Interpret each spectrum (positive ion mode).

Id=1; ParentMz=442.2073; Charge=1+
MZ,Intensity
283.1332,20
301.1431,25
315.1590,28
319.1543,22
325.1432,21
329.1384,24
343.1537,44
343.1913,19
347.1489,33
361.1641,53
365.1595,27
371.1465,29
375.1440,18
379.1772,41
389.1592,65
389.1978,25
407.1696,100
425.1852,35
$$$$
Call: C21H32NO9+; most likely C21H28O9 as [M+NH4]+. No structure assigned. Observed at 6.0 min.

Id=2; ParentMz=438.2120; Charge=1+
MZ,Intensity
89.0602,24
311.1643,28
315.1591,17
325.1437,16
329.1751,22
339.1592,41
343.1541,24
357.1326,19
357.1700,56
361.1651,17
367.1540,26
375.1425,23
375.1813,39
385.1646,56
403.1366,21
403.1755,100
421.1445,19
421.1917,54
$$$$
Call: C22H32NO8+; most likely C22H28O8 as [M+NH4]+. No structure assigned. Observed at 6.0 min.

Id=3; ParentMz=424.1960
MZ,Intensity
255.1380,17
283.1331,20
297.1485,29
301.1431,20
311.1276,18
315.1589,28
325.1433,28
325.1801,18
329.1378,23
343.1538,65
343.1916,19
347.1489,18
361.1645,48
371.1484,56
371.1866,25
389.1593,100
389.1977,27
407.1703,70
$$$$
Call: C21H30NO8+; most likely C21H26O8 as [M+NH4]+. No structure assigned. Observed at 6.0 min.

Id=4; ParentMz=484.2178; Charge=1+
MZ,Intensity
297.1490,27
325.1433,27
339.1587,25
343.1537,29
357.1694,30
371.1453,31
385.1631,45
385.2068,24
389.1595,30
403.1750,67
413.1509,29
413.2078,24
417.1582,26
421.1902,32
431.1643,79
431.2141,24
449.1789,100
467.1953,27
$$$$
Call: Composition C23H34NO10+; not identified further. A better scan would help confirm this. Observed at 6.1 min.

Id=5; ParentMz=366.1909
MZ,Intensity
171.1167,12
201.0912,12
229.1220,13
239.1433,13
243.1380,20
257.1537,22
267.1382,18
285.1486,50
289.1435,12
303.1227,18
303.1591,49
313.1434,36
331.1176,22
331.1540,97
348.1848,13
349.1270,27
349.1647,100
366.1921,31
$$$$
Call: C19H28NO6+; most likely C19H24O6 as [M+NH4]+. No structure assigned. Observed at 6.1 min.

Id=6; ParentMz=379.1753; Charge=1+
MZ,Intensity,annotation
171.1169,33,C13H15+
173.0963,30,
213.1269,33,
227.1428,31,
241.1227,30,C16H17O2+
255.1382,39,C17H19O2+
269.1536,41,
273.1487,32,C17H21O3+
287.1643,32,C18H23O3+ (C2H4O4 lost)
297.1486,50,
301.1437,34,C18H21O4+ (C2H6O3 lost)
315.1591,76,
325.1437,28,C20H21O4+ (3 H2O lost)
333.1699,46,C19H25O5+ (CH2O2 lost)
343.1540,56,
361.1270,28,
361.1648,73,C20H25O6+ (H2O lost)
379.1773,100,C20H27O7+ (precursor)
$$$$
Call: C20H27O7+; most likely C20H26O7 as [M+H]+. No structure assigned. Observed at 6.1 min.

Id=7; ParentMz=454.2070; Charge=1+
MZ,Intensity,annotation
89.0603,20,C4H9O2+
313.1437,25,C19H21O4+
327.1596,34,C20H23O4+
341.1385,19,C20H21O5+
345.1704,21,C20H25O5+
355.1542,43,C21H23O5+ (CH9NO4 lost)
355.1914,24,
359.1493,25,C20H23O6+ (C2H9NO3 lost)
373.1644,64,
373.2033,19,
377.1597,22,C20H25O7+ (C2H7NO2 lost)
383.1440,22,
383.1916,23,
391.1755,46,C21H27O7+ (CH5NO2 lost)
401.1595,57,
401.1985,27,
419.1681,100,
437.1809,60,C22H29O9+ (NH3 lost)
$$$$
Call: C22H32NO9+; most likely C22H28O9 as [M+NH4]+. No structure assigned. Observed at 6.1 min.

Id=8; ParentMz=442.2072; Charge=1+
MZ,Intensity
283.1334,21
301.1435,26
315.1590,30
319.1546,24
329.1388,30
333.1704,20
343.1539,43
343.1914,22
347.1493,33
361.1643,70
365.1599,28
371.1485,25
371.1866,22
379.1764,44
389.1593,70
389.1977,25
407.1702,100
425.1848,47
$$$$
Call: C21H32NO9+; most likely C21H28O9 as [M+NH4]+. No structure assigned. Observed at 6.1 min.

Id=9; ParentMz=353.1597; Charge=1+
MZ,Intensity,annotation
145.1013,40,
159.1167,41,C12H15+
187.1121,41,C13H15O+
201.1275,39,C14H17O+
229.1225,64,C15H17O2+
243.1379,57,C16H19O2+
247.1325,41,
257.1180,43,C16H17O3+ (C2H8O4 lost)
261.1487,42,C16H21O3+ (C2H4O4 lost)
271.1333,57,C17H19O3+ (CH6O4 lost)
275.1282,53,C16H19O4+ (C2H6O3 lost)
289.1437,82,C17H21O4+ (CH2O2 + H2O lost)
307.1544,53,C17H23O5+ (CH2O2 lost)
317.1385,72,
318.1416,46,
335.1491,100,
336.1515,61,
353.1565,47,
$$$$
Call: C18H25O7+; most likely C18H24O7 as [M+H]+. No structure assigned. Observed at 6.1 min.

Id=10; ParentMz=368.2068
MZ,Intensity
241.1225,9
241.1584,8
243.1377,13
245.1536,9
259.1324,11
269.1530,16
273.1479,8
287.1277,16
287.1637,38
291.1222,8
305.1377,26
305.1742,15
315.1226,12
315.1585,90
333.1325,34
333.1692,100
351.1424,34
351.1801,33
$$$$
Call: Composition C19H30NO6+; not identified further. A better scan would help confirm this. Observed at 6.1 min.

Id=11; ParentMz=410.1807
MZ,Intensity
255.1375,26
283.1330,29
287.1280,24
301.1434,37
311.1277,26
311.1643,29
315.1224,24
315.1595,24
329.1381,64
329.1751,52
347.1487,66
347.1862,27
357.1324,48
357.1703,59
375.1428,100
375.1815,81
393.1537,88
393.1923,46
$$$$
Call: Composition C20H28NO8+; not identified further. Another ion of the same compound would help confirm this. Observed at 6.2 min.

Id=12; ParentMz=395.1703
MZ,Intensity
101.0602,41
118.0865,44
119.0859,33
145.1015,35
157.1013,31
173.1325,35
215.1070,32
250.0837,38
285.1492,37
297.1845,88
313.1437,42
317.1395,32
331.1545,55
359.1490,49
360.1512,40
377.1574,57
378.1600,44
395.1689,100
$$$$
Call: Neutral losses: CH2O2 + H2O to 331.1545, C6H12O6 to 215.1070. Small ions: 119.0859 C9H11+, 118.0865 C5H12NO2+, 101.0602 C5H9O2+. Observed at 6.2 min.

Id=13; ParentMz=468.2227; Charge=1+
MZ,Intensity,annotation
89.0603,55,C4H9O2+
109.0653,23,C7H9O+
133.0863,24,
327.1602,29,C20H23O4+
341.1758,31,C21H25O4+
351.1591,27,
369.1703,60,C22H25O5+ (CH9NO4 lost)
373.1658,28,C21H25O6+ (C2H9NO3 lost)
387.1425,30,
387.1811,66,C22H27O6+ (CH7NO3 lost)
391.1787,29,
397.1621,36,
405.1528,33,
405.1976,46,
415.1763,78,C23H27O7+ (2 H2O + NH3 lost)
433.1427,35,
433.1909,100,
451.2042,47,
$$$$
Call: C23H34NO9+; most likely C23H30O9 as [M+NH4]+. No structure assigned. Observed at 6.2 min.

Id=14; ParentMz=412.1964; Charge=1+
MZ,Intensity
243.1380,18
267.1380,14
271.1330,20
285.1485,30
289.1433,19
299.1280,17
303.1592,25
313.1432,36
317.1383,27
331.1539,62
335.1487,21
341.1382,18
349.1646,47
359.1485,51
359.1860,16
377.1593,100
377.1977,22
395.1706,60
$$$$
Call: C20H30NO8+; most likely C20H26O8 as [M+NH4]+. No structure assigned. Observed at 6.2 min.

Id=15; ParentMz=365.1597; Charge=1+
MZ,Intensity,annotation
171.1169,47,C13H15+
213.1275,40,C15H17O+
241.1225,48,C16H17O2+
255.1381,56,C17H19O2+
257.1533,40,
259.1326,45,
273.1487,55,C17H21O3+ (C2H4O4 lost)
283.1330,45,C18H19O3+ (CH6O4 lost)
283.1691,40,
287.1282,44,C17H19O4+ (C2H6O3 lost)
301.1436,100,C18H21O4+ (CH2O2 + H2O lost)
301.1797,49,
319.1544,69,C18H23O5+ (CH2O2 lost)
329.1381,59,
329.1753,49,
347.1490,95,
347.1863,50,
365.1599,95,C19H25O7+ (precursor)
$$$$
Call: C19H25O7+; most likely C19H24O7 as [M+H]+. No structure assigned. Observed at 6.2 min.

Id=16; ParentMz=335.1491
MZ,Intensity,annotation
157.1013,34,
159.1171,33,C12H15+
171.1168,31,C13H15+
173.1327,29,C13H17+
187.1116,29,C13H15O+
201.1279,30,C14H17O+
215.1070,33,C14H15O2+
225.1275,29,C16H17O+
229.1221,45,
243.1381,54,C16H19O2+ (C2H4O4 lost)
271.1333,69,C17H19O3+ (CH2O2 + H2O lost)
271.1693,35,
289.1440,90,C17H21O4+ (CH2O2 lost)
299.1285,32,C18H19O4+ (2 H2O lost)
303.8976,43,
317.1389,68,C18H21O5+ (H2O lost)
317.1752,40,
335.1492,100,C18H23O6+ (precursor)
$$$$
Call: C18H23O6+; most likely C18H22O6 as [M+H]+. No structure assigned. Observed at 6.2 min.

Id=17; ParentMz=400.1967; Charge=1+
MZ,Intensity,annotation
204.1747,43,C14H22N+
259.1334,24,C16H19O3+
273.1488,29,C17H21O3+
277.1438,17,C16H21O4+
287.1282,23,C17H19O4+
291.1596,19,C17H23O4+
301.1438,40,C18H21O4+ (CH9NO4 lost)
305.1385,27,C17H21O5+ (C2H9NO3 lost)
319.1543,63,C18H23O5+ (CH7NO3 lost)
323.1492,16,C17H23O6+ (C2H7NO2 lost)
329.1386,22,C19H21O5+ (H9NO3 lost)
333.1334,16,
337.1647,42,
347.1490,59,
347.1862,18,
351.1447,19,C18H23O7+ (CH7NO lost)
365.1590,100,
383.1710,38,C19H27O8+ (NH3 lost)
$$$$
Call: Composition C19H30NO8+; not identified further. Observed at 6.2 min.

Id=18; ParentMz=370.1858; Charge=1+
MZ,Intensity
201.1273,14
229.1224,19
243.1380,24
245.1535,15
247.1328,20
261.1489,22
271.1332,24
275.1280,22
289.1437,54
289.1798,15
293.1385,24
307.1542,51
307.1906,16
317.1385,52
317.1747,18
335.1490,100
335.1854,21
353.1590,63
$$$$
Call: C18H28NO7+; most likely C18H24O7 as [M+NH4]+. No structure assigned. Observed at 6.2 min.

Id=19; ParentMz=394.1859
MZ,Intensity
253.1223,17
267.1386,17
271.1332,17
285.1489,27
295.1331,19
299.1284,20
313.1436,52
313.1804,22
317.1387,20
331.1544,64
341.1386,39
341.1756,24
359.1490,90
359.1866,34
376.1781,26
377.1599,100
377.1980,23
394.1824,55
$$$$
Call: Neutral losses: NH3 to 377.1599, H2O + NH3 to 359.1490. Observed at 6.2 min.

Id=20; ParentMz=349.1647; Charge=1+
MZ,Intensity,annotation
145.1012,26,
157.1011,32,
171.1169,31,C13H15+
187.1118,24,C13H15O+
197.1328,28,C15H17+
215.1068,28,C14H15O2+
225.1274,32,C16H17O+
229.1222,31,C15H17O2+
239.1430,28,C17H19O+
243.1379,44,
257.1538,49,C17H21O2+ (C2H4O4 lost)
267.1381,33,C18H19O2+ (CH6O4 lost)
271.1330,29,C17H19O3+ (C2H6O3 lost)
285.1488,84,C18H21O3+ (CH2O2 + H2O lost)
303.1594,59,C18H23O4+ (CH2O2 lost)
313.1435,47,
331.1544,92,C19H23O5+ (H2O lost)
349.1654,100,C19H25O6+ (precursor)
$$$$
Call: C19H25O6+; most likely C19H24O6 as [M+H]+. No structure assigned. Observed at 6.2 min.

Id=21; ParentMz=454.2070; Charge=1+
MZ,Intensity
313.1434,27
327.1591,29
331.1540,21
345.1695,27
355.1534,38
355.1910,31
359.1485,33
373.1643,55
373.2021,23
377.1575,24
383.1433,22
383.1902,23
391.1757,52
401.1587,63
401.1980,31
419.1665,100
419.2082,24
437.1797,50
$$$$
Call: Composition C22H32NO9+; not identified further. A better scan would help confirm this. Observed at 6.2 min.

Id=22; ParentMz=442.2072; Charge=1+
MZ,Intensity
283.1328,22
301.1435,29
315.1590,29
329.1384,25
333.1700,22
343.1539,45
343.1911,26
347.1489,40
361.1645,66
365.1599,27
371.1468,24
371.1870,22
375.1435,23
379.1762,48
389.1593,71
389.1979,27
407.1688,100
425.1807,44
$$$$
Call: C21H32NO9+; most likely C21H28O9 as [M+NH4]+. No structure assigned. Observed at 6.2 min.

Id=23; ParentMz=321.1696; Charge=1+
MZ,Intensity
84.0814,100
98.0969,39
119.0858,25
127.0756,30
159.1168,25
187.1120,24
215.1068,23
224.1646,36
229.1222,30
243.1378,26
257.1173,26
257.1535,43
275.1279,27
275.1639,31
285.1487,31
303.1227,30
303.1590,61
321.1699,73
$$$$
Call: Neutral losses: 2 H2O to 285.1487, C2H6O to 275.1279, CH2O2 + H2O to 257.1535, C6H10O5 to 159.1168. Small ions: 127.0756 C7H11O2+, 119.0858 C9H11+, 98.0969 C6H12N+, 84.0814 C5H10N+. Commonly read as 84.0814 (lysine or pipecolate immonium), though other structures fit. Observed at 6.2 min.

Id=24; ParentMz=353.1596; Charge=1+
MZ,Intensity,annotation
159.1169,43,C12H15+
187.1120,44,C13H15O+
229.1226,68,C15H17O2+
243.1381,57,C16H19O2+
247.1325,47,
261.1492,44,C16H21O3+ (C2H4O4 lost)
271.1335,52,C17H19O3+ (CH6O4 lost)
275.1286,53,C16H19O4+ (C2H6O3 lost)
289.1441,95,C17H21O4+ (CH2O2 + H2O lost)
289.1800,43,
300.1681,55,
307.1547,65,C17H23O5+ (CH2O2 lost)
317.1388,70,C18H21O5+ (2 H2O lost)
317.1753,44,
318.1419,48,
318.1784,88,
335.1492,100,C18H23O6+ (H2O lost)
336.1518,66,
$$$$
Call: C18H25O7+; most likely C18H24O7 as [M+H]+. No structure assigned. Observed at 6.3 min.

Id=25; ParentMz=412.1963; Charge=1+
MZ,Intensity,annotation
243.1378,15,
271.1335,22,C17H19O3+
285.1490,25,C18H21O3+
299.1281,17,C18H19O4+
303.1593,28,C18H23O4+
313.1437,34,C19H21O4+ (CH9NO4 lost)
317.1386,21,C18H21O5+ (C2H9NO3 lost)
331.1542,58,C19H23O5+ (CH7NO3 lost)
331.1911,16,
335.1496,19,C18H23O6+ (C2H7NO2 lost)
341.1386,17,C20H21O5+ (H9NO3 lost)
349.1649,45,C19H25O6+ (CH5NO2 lost)
359.1490,50,
359.1864,18,
363.1444,14,C19H23O7+ (CH7NO lost)
377.1587,100,
377.1976,19,
395.1696,58,
$$$$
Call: C20H30NO8+; most likely C20H26O8 as [M+NH4]+. No structure assigned. Observed at 6.3 min.

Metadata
Source given for the study: environmental samples
Mass spectrometer: Q Exactive
Preparation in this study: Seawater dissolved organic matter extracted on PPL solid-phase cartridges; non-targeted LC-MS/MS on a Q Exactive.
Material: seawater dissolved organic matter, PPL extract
Extract: PPL solid-phase extraction
Setting: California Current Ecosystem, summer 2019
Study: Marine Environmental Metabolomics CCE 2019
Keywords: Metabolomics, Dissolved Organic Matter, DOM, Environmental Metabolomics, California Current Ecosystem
